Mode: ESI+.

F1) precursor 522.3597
strong (>30%): 522.359 [C26H53NO7P+ (precursor)] 184.074 [C5H15NO4P+] 104.108 [C5H14NO+]
medium (5-30%): 341.304 [C21H41O3+ (C5H12NO4P lost)] 504.347 [C26H51NO6P+ (H2O lost)]
weak (<5%): 339.287 [C21H39O3+ (C5H14NO4P lost)] 104.083 185.080 520.328 519.348 519.316 166.067 [C12H8N+] 413.268 [C19H42O7P+ (C7H11N lost)] 485.282 460.992 125.000 [C2H6O4P+] 204.058 460.252 419.260 [C21H40O6P+ (C5H13NO lost)] 430.187 146.081 [C6H12NO3+] 466.173 470.067 507.386 242.110 334.161 491.777 292.119 363.193 [C17H32O6P+ (C9H21NO lost)] 372.965 447.186 489.318 159.139 282.168 354.306 337.114
Result: Ion formula probably C26H53NO7P+. Class: Glycerophospholipids. Observed at 380 s.

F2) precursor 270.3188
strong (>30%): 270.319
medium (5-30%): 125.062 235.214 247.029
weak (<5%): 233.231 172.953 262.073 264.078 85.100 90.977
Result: Ion formula probably C18H40N+. A better scan would help confirm this. Observed at 390 s.

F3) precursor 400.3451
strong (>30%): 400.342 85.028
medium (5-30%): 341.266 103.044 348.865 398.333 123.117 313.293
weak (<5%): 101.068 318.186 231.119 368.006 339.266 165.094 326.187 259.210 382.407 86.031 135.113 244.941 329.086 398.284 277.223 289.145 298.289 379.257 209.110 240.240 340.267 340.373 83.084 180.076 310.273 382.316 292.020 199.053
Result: Ion formula probably C23H46NO4+. Observed at 376 s.

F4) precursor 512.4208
strong (>30%): 327.204 [C14H31O8+ (C12H27N lost)] 512.417 [C26H58NO8+ (precursor)]
medium (5-30%): 89.059 [C4H9O2+] 184.073 510.358 133.087 [C6H13O3+] 495.391 [C26H55O8+ (NH3 lost)] 341.313 175.103 328.213 365.141 339.298 142.022 496.436 475.160 211.914 226.956 509.352 85.103 [C6H13+] 510.303 387.964 133.065 [C9H9O+] 388.240 340.292 341.282 147.117 [C11H15+] 254.037 433.182 123.122 221.110 228.902 454.980 325.272 327.169 507.819 510.228
Result: [M+NH4]+ of C26H54O8; a weak lead is Dodecylheptaglycol, CCCCCCCCCCCCOCCOCCOCCOCCOCCOCCOCCO or something close to it. A better scan would help confirm this. Observed at 382 s.
Possible structures for C26H54O8 [M+NH4]+ (probability): Dodecylheptaglycol, CCCCCCCCCCCCOCCOCCOCCOCCOCCOCCOCCO 0.52; none of these 0.48

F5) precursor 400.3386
strong (>30%): 85.029 [C4H5O2+]
medium (5-30%): 86.034 341.278 366.801 133.102 [C10H13+] 398.332 144.107 296.256 345.235 231.174 365.208 239.239 [C16H31O+ (C7H15NO3 lost)] 319.081 266.913 297.305 358.001 391.014 296.901 398.289 378.010 162.113 [C7H16NO3+] 174.975 245.955
Result: Ion formula C23H46NO4+; adduct and structure open. A better scan would help confirm this. Observed at 387 s.

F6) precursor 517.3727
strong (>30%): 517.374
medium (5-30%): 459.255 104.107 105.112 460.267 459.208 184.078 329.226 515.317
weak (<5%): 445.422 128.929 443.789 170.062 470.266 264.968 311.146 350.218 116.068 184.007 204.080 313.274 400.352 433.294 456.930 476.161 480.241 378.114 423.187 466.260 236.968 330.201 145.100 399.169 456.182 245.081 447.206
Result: Ion formula probably C26H54NaO8+. Another ion of the same compound would help confirm this. Observed at 382 s.

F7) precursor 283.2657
strong (>30%): 247.247 265.257 139.113 [C9H15O+ (C9H20O lost)] 83.087 [C6H11+] 135.119 [C10H15+ (C8H20O2 lost)] 85.100 [C6H13+ (C12H22O2 lost)] 248.248 266.260
medium (5-30%): 107.084 149.132 [C11H17+ (C7H18O2 lost)] 153.130 185.156 [C11H21O2+ (C7H14 lost)] 177.167 115.075 [C6H11O2+ (C12H24 lost)] 209.193 195.175 [C13H23O+ (C5H12O lost)] 125.097 [C8H13O+ (C10H22O lost)] 97.101 [C7H13+ (C11H22O2 lost)] 81.070 [C6H9+] 97.065 [C6H9O+ (C12H26O lost)] 157.126 93.070 [C7H9+ (C11H26O2 lost)] 199.165 109.103 [C8H13+ (C10H22O2 lost)] 111.117 [C8H15+ (C10H20O2 lost)] 121.102 [C9H13+ (C9H22O2 lost)] 99.116 [C7H15+ (C11H20O2 lost)] 191.183 137.135 129.092 [C7H13O2+ (C11H22 lost)] 178.168 213.188 125.133 [C9H17+ (C9H18O2 lost)] 111.075 155.142 163.151
Result: Ion formula C18H35O2+; adduct and structure open. Observed at 380 s.

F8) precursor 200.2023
strong (>30%): 200.204 [C12H26NO+ (precursor)]
medium (5-30%): 83.085 [C6H11+ (C6H15NO lost)] 129.070 155.977
Result: Ion formula probably C12H26NO+. Observed at 387 s.

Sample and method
Source: Homo sapiens
Acquired on: impact
Study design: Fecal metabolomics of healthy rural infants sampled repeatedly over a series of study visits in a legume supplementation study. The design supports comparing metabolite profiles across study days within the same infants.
Time: day 0
Clinical group: healthy
Extract: ethanol-water (9:1)
Method: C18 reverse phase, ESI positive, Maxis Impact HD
Material: feces
Study: Malawi Legume Study
